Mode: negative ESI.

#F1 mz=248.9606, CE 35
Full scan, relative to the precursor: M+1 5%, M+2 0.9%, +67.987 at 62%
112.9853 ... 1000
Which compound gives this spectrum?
Reads as inorganic or metal-containing ion. Confidence 0.65. Retention 509 s.

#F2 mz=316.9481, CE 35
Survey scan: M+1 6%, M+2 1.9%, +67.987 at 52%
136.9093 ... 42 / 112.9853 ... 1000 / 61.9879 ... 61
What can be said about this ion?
Reads as inorganic or metal-containing ion. Confidence 0.80. Retention 507 s.

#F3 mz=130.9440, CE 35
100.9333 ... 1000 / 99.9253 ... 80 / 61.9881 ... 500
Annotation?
Reads as inorganic or metal-containing ion. Confidence 0.80. Retention 507 s.

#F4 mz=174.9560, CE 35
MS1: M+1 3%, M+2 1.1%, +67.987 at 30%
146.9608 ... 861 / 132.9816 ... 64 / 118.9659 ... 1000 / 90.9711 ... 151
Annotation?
Probably not a sample metabolite as such: calcium adduct ion, CaC3H3O6-. Confidence 0.89. Retention 508 s.

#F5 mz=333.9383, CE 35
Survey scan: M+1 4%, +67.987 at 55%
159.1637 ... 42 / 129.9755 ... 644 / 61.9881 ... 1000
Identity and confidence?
Probably not a sample metabolite as such: salt cluster ion, C4NO7F6Na2-. A better scan would help confirm this. Confidence 0.95. Retention 508 s.

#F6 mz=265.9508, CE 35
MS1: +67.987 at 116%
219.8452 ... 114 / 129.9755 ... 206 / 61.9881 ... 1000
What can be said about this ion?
Probably not a sample metabolite as such: salt cluster ion, C3H3NO9Na3-. Confidence 0.97. Retention 508 s.

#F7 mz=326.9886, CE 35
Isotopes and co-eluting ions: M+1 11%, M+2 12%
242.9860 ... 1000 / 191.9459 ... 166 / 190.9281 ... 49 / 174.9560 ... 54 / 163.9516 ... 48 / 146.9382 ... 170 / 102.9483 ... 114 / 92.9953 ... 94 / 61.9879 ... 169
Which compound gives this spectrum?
Reads as inorganic or metal-containing ion. Confidence 0.80. Retention 507 s.

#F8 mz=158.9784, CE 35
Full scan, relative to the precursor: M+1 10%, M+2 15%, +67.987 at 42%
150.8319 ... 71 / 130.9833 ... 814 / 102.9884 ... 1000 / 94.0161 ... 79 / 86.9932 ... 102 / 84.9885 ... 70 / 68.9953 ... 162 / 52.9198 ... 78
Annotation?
Probably not a sample metabolite as such: magnesium adduct ion, MgC3H3O6-. A better scan would help confirm this. Confidence 0.84. Retention 507 s.

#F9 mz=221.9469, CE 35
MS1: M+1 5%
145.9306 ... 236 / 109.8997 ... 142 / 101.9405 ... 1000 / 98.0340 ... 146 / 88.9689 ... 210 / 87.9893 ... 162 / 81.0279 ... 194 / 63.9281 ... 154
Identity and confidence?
Reads as metal adduct ion. Confidence 0.60. Retention 506 s.

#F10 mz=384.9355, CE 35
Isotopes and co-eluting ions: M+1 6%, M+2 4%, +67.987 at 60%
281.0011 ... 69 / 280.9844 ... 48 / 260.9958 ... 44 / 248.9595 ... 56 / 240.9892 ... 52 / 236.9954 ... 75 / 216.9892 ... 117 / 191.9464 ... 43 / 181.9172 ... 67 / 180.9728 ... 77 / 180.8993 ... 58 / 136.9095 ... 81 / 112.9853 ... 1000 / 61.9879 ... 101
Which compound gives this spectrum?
Probably not a sample metabolite as such: salt cluster ion, C6O6F9Na2-. Confidence 0.94. Retention 507 s.

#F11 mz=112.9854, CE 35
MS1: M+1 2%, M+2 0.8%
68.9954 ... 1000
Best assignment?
Losses from the precursor: CO2 to 68.9954. Likely Trifluoroacetic acid, O=C(O)C(F)(F)F (C2HF3O2, [M-H]-). Class: Carboxylic acids and derivatives. Confidence 0.81. Retention 508 s.
Possible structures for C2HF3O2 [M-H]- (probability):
- 81% Trifluoroacetic acid, O=C(O)C(F)(F)F
- 19% something else

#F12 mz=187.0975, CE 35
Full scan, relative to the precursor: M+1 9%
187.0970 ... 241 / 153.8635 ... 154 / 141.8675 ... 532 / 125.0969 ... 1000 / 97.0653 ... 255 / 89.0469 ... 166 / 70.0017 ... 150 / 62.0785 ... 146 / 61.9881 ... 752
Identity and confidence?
Main product ions: 125.0969 C8H13O-, 97.0653 C6H9O-. The ion is C9H15O4-. Some main peaks are unassigned, so the spectrum may be mixed. Retention 509 s.

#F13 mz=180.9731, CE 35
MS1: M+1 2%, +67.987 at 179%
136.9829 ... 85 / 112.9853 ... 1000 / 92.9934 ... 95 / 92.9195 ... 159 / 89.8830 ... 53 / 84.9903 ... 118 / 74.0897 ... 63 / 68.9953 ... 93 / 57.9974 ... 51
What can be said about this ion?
Likely Trifluoroacetic acid, O=C(O)C(F)(F)F (C2HF3O2, [M-H+HCOONa]-). Class: Carboxylic acids and derivatives. Another ion of the same compound would help confirm this. Confidence 0.75. Retention 505 s.

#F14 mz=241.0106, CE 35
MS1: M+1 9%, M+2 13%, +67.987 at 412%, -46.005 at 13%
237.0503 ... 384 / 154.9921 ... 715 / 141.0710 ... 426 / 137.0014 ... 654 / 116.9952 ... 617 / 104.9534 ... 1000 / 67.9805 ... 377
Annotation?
Ion formula probably C6H4F7O2-. A better scan would help confirm this. Some main peaks are unassigned, so the spectrum may be mixed. Retention 508 s.

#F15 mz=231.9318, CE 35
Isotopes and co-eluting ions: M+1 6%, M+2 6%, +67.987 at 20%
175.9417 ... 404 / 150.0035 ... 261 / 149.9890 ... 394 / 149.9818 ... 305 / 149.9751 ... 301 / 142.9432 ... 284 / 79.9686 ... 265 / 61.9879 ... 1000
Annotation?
Reads as inorganic or metal-containing ion. A better scan would help confirm this. Confidence 0.78. Retention 506 s.

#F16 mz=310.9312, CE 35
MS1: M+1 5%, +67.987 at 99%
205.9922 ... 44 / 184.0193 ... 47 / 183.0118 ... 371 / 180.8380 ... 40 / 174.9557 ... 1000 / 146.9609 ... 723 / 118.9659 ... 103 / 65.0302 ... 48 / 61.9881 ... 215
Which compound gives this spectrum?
Reads as inorganic or metal-containing ion. Confidence 0.80. Retention 507 s.

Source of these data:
Source: Vibrio cholerae
Acquired on: Thermo Fusion Orbitrap
Sample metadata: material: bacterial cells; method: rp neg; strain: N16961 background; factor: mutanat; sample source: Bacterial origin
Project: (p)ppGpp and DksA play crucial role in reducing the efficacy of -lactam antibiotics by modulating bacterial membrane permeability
